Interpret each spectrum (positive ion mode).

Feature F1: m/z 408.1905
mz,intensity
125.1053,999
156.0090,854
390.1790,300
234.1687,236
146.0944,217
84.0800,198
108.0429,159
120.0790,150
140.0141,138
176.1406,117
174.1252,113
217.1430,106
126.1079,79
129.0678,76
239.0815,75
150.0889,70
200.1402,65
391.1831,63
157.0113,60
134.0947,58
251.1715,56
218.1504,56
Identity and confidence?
Mass differences fit H2O to 390.1790. Small ions: 84.0800 C5H10N+. Commonly read as 84.0800 (lysine or pipecolate immonium), though other structures fit. Formula: undetermined. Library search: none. Retention time: 3.5 min.

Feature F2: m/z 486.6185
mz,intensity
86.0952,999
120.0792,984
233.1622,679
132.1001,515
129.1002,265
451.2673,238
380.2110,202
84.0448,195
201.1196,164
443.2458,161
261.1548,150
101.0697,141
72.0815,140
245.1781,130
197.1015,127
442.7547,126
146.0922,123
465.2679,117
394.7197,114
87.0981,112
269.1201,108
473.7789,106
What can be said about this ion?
Small ions: 101.0697 C4H9N2O+, 84.0448 C4H6NO+. Commonly read as 84.0448 (glutamate or glutamine fragment), though other structures fit. Formula: undetermined. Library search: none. Retention time: 3.6 min.

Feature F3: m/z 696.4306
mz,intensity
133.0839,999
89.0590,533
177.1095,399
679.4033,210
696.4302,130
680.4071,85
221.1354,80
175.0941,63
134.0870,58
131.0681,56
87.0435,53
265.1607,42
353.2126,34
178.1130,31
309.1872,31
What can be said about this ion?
Mass differences fit NH3 to 679.4033. Small ions: 89.0590 C4H9O2+, 87.0435 C4H7O2+. Commonly read as 89.0590 (polyethylene glycol unit), though other structures fit. Formula: undetermined. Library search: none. Retention time: 3.6 min.

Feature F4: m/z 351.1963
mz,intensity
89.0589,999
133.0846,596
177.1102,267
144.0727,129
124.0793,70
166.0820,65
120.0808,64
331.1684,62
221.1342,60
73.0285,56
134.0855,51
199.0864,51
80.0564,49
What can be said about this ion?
Small ions: 120.0808 C8H10N+, 89.0589 C4H9O2+, 73.0285 C3H5O2+. Commonly read as 89.0589 (polyethylene glycol unit), though other structures fit. Formula: undetermined. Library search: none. Retention time: 3.6 min.

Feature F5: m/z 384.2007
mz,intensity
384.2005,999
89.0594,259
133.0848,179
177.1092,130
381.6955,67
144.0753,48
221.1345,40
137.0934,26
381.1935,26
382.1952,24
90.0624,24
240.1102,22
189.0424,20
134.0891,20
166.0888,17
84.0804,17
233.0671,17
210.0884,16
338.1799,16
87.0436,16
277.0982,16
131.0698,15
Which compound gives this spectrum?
Small ions: 89.0594 C4H9O2+, 87.0436 C4H7O2+, 84.0804 C5H10N+. Commonly read as 89.0594 (polyethylene glycol unit), though other structures fit. Formula: undetermined. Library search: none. Retention time: 3.6 min.

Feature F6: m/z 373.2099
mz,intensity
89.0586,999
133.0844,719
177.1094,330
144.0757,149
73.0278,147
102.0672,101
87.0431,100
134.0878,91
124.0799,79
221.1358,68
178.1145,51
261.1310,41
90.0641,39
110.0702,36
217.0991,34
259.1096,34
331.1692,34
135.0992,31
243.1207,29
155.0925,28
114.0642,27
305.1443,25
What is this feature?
Probably not a sample metabolite as such: magnesium adduct ion, MgC17H35NO4S+. Retention time: 3.6 min.

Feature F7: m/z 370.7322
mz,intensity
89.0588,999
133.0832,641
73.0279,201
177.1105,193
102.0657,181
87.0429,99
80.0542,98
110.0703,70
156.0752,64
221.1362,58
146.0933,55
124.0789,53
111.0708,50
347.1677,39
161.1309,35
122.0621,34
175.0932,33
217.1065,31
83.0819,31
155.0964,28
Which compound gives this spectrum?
Small ions: 110.0703 C5H8N3+, 102.0657 C3H8N3O+, 89.0588 C4H9O2+, 87.0429 C4H7O2+, 73.0279 C3H5O2+. Commonly read as 89.0588 (polyethylene glycol unit), though other structures fit. Formula: undetermined. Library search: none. Retention time: 3.7 min.

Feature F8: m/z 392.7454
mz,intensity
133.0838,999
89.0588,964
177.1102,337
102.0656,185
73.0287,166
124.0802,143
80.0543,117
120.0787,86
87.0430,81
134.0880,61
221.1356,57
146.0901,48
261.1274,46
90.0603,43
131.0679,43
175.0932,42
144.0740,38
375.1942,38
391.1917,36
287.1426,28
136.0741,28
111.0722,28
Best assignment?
Small ions: 102.0656 C3H8N3O+, 89.0588 C4H9O2+, 87.0430 C4H7O2+, 73.0287 C3H5O2+. Commonly read as 89.0588 (polyethylene glycol unit), though other structures fit. Formula: undetermined. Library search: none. Retention time: 3.7 min.

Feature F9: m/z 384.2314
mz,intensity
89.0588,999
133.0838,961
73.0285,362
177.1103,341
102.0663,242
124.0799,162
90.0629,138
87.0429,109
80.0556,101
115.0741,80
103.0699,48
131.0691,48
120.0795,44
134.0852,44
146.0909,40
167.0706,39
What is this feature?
Small ions: 89.0588 C4H9O2+, 87.0429 C4H7O2+, 73.0285 C3H5O2+. Commonly read as 89.0588 (polyethylene glycol unit), though other structures fit. Formula: undetermined. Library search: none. Retention time: 3.7 min.

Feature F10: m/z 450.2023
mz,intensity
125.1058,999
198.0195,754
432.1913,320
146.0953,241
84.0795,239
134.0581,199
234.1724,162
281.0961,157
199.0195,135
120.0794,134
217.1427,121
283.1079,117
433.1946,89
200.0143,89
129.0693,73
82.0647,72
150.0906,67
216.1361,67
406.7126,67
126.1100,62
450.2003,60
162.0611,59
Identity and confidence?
Mass differences fit H2O to 432.1913. Small ions: 146.0953 C10H12N+, 129.0693 C10H9+, 82.0647 C5H8N+. Formula: undetermined. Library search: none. Retention time: 3.7 min.

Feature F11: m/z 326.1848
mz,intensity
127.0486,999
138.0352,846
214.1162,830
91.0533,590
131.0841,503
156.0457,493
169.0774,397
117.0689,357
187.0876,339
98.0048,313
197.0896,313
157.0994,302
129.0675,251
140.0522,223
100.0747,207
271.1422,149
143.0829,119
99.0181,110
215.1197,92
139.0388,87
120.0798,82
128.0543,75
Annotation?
Small ions: 120.0798 C8H10N+, 117.0689 C9H9+, 99.0181 C3H3N2O2+, 91.0533 C7H7+. Commonly read as 91.0533 (benzyl or tropylium), though other structures fit. Formula: undetermined. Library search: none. Retention time: 3.7 min.

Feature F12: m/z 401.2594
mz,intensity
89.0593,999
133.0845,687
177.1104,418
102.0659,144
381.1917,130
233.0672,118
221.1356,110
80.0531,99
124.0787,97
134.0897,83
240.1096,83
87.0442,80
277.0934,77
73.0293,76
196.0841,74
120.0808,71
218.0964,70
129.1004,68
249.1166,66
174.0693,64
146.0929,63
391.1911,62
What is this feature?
Small ions: 120.0808 C8H10N+, 102.0659 C3H8N3O+, 89.0593 C4H9O2+, 87.0442 C4H7O2+. Commonly read as 89.0593 (polyethylene glycol unit), though other structures fit. Formula: undetermined. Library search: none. Retention time: 3.7 min.

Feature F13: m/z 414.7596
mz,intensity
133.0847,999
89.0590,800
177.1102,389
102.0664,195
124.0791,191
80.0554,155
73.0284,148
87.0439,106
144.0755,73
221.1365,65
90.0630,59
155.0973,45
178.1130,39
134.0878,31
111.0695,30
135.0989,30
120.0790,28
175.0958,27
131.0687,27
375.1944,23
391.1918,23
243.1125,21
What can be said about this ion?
Small ions: 144.0755 C5H10N3O2+, 89.0590 C4H9O2+, 87.0439 C4H7O2+, 73.0284 C3H5O2+. Commonly read as 89.0590 (polyethylene glycol unit), though other structures fit. Formula: undetermined. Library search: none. Retention time: 3.8 min.

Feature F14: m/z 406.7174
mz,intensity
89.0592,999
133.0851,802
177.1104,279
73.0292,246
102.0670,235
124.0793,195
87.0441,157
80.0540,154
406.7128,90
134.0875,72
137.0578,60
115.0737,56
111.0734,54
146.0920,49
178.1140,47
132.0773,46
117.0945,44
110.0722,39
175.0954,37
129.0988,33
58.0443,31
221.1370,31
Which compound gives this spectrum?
Small ions: 89.0592 C4H9O2+, 87.0441 C4H7O2+. Commonly read as 89.0592 (polyethylene glycol unit), though other structures fit. Formula: undetermined. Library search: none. Retention time: 3.8 min.

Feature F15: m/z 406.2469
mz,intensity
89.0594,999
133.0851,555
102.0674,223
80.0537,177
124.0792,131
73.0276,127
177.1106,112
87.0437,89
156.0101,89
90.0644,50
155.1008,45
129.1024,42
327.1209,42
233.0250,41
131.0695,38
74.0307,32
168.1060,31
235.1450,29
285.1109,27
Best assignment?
Small ions: 89.0594 C4H9O2+, 87.0437 C4H7O2+, 73.0276 C3H5O2+. Commonly read as 89.0594 (polyethylene glycol unit), though other structures fit. Formula: undetermined. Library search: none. Retention time: 3.8 min.

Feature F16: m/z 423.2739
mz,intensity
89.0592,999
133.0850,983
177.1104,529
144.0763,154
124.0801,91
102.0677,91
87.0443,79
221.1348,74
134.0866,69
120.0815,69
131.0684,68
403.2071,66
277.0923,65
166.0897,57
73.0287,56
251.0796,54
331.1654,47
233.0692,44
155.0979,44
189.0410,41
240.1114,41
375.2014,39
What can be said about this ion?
Small ions: 144.0763 C5H10N3O2+, 89.0592 C4H9O2+, 87.0443 C4H7O2+, 73.0287 C3H5O2+. Commonly read as 89.0592 (polyethylene glycol unit), though other structures fit. Formula: undetermined. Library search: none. Retention time: 3.8 min.

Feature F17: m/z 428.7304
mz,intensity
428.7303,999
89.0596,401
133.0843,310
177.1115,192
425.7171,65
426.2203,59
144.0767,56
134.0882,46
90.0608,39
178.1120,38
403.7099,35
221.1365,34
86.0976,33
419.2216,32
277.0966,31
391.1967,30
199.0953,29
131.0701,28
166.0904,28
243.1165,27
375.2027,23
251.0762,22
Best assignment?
Small ions: 131.0701 C6H11O3+, 89.0596 C4H9O2+. Commonly read as 89.0596 (polyethylene glycol unit), though other structures fit. Formula: undetermined. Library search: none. Retention time: 3.8 min.

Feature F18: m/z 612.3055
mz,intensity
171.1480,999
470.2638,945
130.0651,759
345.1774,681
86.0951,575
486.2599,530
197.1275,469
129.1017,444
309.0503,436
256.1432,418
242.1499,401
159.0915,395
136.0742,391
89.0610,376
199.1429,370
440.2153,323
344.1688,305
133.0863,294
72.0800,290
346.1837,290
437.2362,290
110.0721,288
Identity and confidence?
Small ions: 159.0915 C10H11N2+, 133.0863 C6H13O3+, 130.0651 C9H8N+, 72.0800 C4H10N+. Commonly read as 159.0915 (tryptophan immonium), 133.0863 (polyethylene glycol unit), 130.0651 (indole methylene), though other structures fit. Formula: undetermined. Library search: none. Retention time: 3.8 min.

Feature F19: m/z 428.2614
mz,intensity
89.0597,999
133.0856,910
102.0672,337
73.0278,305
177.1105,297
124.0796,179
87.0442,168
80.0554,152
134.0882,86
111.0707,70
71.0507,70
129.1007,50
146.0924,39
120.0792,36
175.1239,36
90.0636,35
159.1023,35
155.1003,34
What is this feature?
Small ions: 133.0856 C6H13O3+, 89.0597 C4H9O2+, 87.0442 C4H7O2+, 73.0278 C3H5O2+. Commonly read as 133.0856 (polyethylene glycol unit), 89.0597 (polyethylene glycol unit), though other structures fit. Formula: undetermined. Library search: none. Retention time: 3.8 min.

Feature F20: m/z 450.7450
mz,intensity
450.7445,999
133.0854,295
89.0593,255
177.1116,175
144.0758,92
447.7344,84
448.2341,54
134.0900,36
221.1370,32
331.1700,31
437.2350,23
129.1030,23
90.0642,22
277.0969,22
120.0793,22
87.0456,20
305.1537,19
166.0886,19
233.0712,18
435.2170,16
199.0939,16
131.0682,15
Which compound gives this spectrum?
Small ions: 144.0758 C5H10N3O2+, 89.0593 C4H9O2+. Commonly read as 89.0593 (polyethylene glycol unit), though other structures fit. Formula: undetermined. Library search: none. Retention time: 3.8 min.

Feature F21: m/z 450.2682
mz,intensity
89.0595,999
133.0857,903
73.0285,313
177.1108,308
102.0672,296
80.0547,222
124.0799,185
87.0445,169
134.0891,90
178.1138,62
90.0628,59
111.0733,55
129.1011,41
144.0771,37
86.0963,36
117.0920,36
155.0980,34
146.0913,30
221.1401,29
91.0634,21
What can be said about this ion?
Small ions: 133.0857 C6H13O3+, 89.0595 C4H9O2+, 87.0445 C4H7O2+, 73.0285 C3H5O2+. Commonly read as 133.0857 (polyethylene glycol unit), 89.0595 (polyethylene glycol unit), though other structures fit. Formula: undetermined. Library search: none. Retention time: 3.9 min.

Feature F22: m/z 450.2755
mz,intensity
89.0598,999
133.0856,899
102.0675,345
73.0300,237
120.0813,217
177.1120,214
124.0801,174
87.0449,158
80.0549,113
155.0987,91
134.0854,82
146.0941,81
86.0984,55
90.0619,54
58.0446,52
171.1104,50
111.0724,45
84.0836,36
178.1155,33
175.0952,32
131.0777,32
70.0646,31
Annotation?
Small ions: 133.0856 C6H13O3+, 89.0598 C4H9O2+. Commonly read as 133.0856 (polyethylene glycol unit), 89.0598 (polyethylene glycol unit), though other structures fit. Formula: undetermined. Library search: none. Retention time: 3.9 min.

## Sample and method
Sample origin: Homo sapiens
Mass spectrometer: maXis
Preparation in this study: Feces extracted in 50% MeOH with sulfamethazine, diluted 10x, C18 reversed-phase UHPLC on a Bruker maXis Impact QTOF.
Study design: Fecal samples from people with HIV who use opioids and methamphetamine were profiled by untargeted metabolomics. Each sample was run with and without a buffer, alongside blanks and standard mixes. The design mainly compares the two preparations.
Extract: 50% methanol
Treatment: with buffer
Clinical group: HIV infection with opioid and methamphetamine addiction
Method: C18 RP-UHPLC, Bruker maXis Impact
Material: feces
Dataset: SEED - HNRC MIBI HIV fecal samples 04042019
